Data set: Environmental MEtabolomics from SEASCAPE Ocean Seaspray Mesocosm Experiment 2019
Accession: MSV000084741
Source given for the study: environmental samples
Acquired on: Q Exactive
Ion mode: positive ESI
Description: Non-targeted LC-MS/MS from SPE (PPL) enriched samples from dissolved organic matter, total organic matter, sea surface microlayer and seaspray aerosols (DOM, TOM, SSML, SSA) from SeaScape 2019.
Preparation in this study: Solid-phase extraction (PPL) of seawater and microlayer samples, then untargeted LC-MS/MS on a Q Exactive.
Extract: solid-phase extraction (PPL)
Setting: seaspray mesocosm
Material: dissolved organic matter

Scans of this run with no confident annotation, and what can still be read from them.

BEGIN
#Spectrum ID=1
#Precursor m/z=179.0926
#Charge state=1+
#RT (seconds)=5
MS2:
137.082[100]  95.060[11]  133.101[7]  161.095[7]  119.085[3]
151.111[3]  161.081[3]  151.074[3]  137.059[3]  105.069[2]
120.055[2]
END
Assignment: Losses from the precursor: C2H2O to 137.082. Main product ions: 137.082 C6H9N4+, 95.060 C5H7N2+. Best ion formula, uncertain: C8H11N4O+.

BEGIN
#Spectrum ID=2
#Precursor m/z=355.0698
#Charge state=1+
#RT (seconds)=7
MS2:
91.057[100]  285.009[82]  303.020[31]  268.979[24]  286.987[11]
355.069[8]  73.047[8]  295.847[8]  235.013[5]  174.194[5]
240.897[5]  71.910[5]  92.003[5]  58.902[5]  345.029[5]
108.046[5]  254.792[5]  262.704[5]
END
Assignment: Likely siloxane background ion.

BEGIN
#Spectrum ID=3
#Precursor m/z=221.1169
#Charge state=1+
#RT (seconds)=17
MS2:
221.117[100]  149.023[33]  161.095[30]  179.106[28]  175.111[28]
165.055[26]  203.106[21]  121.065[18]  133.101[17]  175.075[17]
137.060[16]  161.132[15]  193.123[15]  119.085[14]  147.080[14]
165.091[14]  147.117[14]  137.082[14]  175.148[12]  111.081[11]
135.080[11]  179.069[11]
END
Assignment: Losses from the precursor: C2H2O to 179.106, CH2O2 to 175.111, C4H8 to 165.055, C2H4O2 to 161.095. Main product ions: 203.106 C13H15O2+, 179.106 C11H15O2+, 175.111 C12H15O+, 165.055 C9H9O3+, 161.095 C11H13O+, 149.023 C8H5O3+. Likely formula C13H16O3 ([M+H]+, ion C13H17O3+).

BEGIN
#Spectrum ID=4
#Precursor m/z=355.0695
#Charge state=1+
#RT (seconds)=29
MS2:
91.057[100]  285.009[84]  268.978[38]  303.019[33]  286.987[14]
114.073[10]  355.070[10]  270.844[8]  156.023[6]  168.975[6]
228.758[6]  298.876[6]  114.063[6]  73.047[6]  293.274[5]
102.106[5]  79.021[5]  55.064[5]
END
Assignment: Likely siloxane background ion.

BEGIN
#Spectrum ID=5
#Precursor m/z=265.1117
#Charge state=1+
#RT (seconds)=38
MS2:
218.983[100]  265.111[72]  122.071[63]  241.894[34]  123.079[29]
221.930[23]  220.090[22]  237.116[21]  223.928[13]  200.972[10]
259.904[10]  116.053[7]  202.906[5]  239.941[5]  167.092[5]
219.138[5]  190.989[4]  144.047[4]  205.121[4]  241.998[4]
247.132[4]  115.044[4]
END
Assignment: Losses from the precursor: CO to 237.116, CH3NO to 220.090. The ion is C12H17N4OS+. This scan alone may not settle the call.

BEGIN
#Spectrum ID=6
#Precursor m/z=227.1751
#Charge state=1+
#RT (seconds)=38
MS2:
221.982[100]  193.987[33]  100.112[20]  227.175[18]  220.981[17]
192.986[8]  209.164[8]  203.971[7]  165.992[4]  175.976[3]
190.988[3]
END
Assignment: The ion is C12H23N2O2+. This scan alone may not settle the call. Some main peaks are unassigned, so the spectrum may be mixed.

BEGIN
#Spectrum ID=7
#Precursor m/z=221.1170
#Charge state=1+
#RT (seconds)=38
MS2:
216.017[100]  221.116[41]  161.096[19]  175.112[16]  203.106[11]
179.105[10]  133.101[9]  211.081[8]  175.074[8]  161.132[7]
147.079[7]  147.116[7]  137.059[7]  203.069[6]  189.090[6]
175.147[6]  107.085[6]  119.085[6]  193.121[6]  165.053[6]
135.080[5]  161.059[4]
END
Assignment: Losses from the precursor: H2O to 203.106, CH2O2 to 175.112, C2H4O2 to 161.096. Assigned ions: 203.106 C13H15O2+, 175.112 C12H15O+, 175.074 C11H11O2+, 161.096 C11H13O+, 147.079 C10H11O+, 133.101 C10H13+. Likely formula C13H16O3 ([M+H]+, ion C13H17O3+).

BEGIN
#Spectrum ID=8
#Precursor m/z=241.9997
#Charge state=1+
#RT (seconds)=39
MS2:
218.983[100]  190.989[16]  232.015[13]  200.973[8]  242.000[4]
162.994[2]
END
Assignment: Likely inorganic or metal-containing ion.

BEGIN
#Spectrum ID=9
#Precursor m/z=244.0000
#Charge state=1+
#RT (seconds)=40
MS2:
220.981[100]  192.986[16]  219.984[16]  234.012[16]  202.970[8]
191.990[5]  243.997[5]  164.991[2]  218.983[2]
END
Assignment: Likely inorganic or metal-containing ion.

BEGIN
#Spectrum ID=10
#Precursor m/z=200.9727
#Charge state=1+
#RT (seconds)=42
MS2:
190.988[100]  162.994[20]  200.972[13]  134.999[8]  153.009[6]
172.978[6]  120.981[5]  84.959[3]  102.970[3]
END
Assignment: Likely calcium adduct ion: CaC8H3NO3+.

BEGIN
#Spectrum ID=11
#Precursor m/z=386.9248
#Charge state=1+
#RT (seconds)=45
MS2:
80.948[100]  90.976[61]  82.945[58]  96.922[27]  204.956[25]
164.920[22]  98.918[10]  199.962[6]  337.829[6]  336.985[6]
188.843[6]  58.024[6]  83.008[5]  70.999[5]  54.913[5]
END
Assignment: Likely inorganic or metal-containing ion.

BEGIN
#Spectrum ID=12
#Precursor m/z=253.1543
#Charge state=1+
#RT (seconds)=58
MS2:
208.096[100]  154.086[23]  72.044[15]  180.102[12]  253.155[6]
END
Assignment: Losses from the precursor: C2H7N to 208.096. Main product ions: 208.096 C11H14NO3+, 180.102 C10H14NO2+, 154.086 C8H12NO2+, 72.044 C3H6NO+. Likely formula C13H20N2O3 ([M+H]+, ion C13H21N2O3+).
Chance of each structure for C13H20N2O3 [M+H]+: COc1ccc(OC(=O)N(C)C)c(CN(C)C)c1, p=6%; COc1ccc(CN(C)C)c(OC(=O)N(C)C)c1, p=4%; something else, p=90%

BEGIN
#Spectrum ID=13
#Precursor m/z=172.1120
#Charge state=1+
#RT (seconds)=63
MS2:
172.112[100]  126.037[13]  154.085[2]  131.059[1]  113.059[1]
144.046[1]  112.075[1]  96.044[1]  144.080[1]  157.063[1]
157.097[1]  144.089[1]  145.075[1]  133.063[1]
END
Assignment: Best ion formula, uncertain: C12H14N+. This scan alone may not settle the call.

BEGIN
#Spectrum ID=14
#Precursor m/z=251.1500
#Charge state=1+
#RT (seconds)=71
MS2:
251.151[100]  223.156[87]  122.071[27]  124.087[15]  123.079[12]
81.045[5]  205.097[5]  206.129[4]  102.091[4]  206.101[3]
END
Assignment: Losses from the precursor: CO to 223.156. Assigned ions: 223.156 C11H19N4O+, 124.087 C6H10N3+, 122.071 C6H8N3+. Likely formula C12H18N4O2 ([M+H]+, ion C12H19N4O2+). Likely class: Diazines.
Chance of each structure for C12H18N4O2 [M+H]+: CC(=CCCO)N(C=O)Cc1cnc(C)nc1N, p=30%; CCC(=O)C(C)N(C=O)Cc1cnc(C)nc1N (in silico), p=6%; something else, p=64%

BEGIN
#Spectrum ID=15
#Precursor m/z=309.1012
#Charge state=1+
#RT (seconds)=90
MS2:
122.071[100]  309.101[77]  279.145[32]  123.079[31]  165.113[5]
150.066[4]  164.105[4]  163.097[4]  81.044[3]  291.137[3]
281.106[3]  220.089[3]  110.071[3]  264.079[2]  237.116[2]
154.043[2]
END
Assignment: Fragment formulas: 165.113 C8H13N4+, 150.066 C7H8N3O+, 122.071 C6H8N3+. [M+H]+ of C13H16N4O3S; best candidate, uncertain: cycotiamine, CC(=C1CCOC(=O)S1)N(C=O)Cc1cnc(C)nc1N.
Chance of each structure for C13H16N4O3S [M+H]+: cycotiamine, CC(=C1CCOC(=O)S1)N(C=O)Cc1cnc(C)nc1N, p=53%; something else, p=47%
